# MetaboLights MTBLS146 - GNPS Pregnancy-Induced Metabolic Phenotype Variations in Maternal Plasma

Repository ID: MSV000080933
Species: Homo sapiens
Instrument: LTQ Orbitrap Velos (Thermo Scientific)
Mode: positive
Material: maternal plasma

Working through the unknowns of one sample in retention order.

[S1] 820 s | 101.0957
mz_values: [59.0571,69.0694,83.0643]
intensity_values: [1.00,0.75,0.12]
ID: Best ion formula, uncertain: C6H13O+. Some main peaks are unassigned, so the spectrum may be mixed.

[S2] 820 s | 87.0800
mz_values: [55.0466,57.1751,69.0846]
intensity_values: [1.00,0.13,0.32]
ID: Best ion formula, uncertain: C5H11O+. This scan alone may not settle the call. Some main peaks are unassigned, so the spectrum may be mixed.

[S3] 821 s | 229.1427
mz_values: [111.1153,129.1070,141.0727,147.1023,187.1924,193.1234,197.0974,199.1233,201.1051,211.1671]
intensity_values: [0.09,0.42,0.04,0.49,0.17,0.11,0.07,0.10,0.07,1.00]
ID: Best ion formula, uncertain: C12H21O4+. This scan alone may not settle the call. Some main peaks are unassigned, so the spectrum may be mixed.

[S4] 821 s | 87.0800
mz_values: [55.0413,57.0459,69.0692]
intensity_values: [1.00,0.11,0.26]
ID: Ion formula C5H11O+; adduct and structure open. This scan alone may not settle the call. Some main peaks are unassigned, so the spectrum may be mixed.

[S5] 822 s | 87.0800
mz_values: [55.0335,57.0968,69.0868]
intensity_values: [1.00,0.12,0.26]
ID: Best ion formula, uncertain: C5H11O+. This scan alone may not settle the call. Some main peaks are unassigned, so the spectrum may be mixed.

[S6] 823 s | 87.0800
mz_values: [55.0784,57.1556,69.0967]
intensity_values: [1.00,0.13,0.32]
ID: Best ion formula, uncertain: C5H11O+. This scan alone may not settle the call. Some main peaks are unassigned, so the spectrum may be mixed.

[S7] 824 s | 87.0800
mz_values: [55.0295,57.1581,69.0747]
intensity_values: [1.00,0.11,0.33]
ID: Best ion formula, uncertain: C5H11O+. This scan alone may not settle the call. Some main peaks are unassigned, so the spectrum may be mixed.

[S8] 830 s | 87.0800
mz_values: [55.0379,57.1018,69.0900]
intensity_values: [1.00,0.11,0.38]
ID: Ion formula C5H11O+; adduct and structure open. This scan alone may not settle the call. Some main peaks are unassigned, so the spectrum may be mixed.
